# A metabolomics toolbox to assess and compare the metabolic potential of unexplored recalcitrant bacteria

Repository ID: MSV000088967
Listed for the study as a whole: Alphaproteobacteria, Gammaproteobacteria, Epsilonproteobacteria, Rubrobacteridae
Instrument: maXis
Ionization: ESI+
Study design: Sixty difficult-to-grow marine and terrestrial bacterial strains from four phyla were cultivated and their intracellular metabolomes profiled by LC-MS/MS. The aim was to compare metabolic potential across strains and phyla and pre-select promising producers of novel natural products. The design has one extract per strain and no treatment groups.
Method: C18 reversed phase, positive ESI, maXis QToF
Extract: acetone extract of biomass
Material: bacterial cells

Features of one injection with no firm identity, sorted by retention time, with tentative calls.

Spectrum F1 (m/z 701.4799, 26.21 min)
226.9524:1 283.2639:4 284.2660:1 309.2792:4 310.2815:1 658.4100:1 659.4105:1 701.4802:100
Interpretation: Best ion formula, uncertain: C36H70NaO11+.
Structure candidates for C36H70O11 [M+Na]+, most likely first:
  CCCCCCCCC=CCCCCCCCC(=O)OCCOCCOCCOCCOCCOCCOCCOCCOCCO: 13%
  other: 87%
Assigned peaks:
  701.4802 = C36H70NaO11+ (precursor)
  309.2792 = C20H37O2+
  283.2639 = C18H35O2+

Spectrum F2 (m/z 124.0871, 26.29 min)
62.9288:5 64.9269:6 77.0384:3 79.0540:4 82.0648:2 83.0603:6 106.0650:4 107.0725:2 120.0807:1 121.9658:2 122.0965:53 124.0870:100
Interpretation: Best ion formula, uncertain: C6H10N3+. This spectrum alone may not be enough to confirm it.

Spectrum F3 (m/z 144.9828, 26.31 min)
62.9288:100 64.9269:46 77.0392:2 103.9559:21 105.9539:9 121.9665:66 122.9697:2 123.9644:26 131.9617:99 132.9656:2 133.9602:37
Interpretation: Likely inorganic or metal-containing ion.

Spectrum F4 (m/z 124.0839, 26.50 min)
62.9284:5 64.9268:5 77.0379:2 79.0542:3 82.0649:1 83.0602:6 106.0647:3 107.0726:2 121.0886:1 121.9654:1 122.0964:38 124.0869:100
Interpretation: No formula scored well. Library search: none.

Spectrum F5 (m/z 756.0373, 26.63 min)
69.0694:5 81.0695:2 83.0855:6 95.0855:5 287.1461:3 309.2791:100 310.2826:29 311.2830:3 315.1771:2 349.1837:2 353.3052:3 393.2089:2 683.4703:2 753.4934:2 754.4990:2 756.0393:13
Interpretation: Fragments with one fitting formula: 83.0855 C6H11+, 69.0694 C5H9+. No formula scored well. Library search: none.

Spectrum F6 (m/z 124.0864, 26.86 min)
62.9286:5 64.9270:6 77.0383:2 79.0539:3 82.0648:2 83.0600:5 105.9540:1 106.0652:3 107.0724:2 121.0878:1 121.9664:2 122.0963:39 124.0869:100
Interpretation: Best ion formula, uncertain: C6H10N3+. This spectrum alone may not be enough to confirm it.

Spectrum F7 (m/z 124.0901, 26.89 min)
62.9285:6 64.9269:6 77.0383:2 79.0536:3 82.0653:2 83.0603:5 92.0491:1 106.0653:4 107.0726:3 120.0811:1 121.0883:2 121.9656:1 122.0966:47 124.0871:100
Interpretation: No formula scored well. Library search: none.

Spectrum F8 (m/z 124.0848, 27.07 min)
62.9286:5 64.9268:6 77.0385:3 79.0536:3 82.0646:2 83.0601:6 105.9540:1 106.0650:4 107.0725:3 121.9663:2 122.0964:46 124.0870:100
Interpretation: Fragments with one fitting formula: 83.0601 C4H7N2+, 79.0536 C6H7+. No formula scored well. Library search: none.

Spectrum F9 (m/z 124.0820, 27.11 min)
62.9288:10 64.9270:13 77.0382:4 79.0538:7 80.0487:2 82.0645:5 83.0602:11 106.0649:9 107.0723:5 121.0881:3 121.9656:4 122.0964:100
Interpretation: No formula scored well. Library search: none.

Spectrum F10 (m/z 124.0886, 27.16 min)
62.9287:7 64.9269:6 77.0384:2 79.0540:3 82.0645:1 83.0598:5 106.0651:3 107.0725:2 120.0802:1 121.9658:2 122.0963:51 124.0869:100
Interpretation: Fragments with one fitting formula: 79.0540 C6H7+. No formula scored well. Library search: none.

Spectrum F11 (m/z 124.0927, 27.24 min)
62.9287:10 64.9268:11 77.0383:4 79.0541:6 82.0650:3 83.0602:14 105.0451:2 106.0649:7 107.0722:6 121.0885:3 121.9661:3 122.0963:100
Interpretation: No formula scored well. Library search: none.

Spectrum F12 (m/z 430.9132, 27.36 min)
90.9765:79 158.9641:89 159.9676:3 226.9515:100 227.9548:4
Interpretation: Likely inorganic or metal-containing ion.

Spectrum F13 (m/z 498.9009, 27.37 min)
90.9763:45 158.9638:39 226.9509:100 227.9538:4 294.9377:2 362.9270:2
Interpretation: Likely salt cluster ion: C7H3O10F6Na6+.

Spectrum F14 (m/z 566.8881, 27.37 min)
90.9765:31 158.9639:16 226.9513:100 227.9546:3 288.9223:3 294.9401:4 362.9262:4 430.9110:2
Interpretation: Likely inorganic or metal-containing ion.
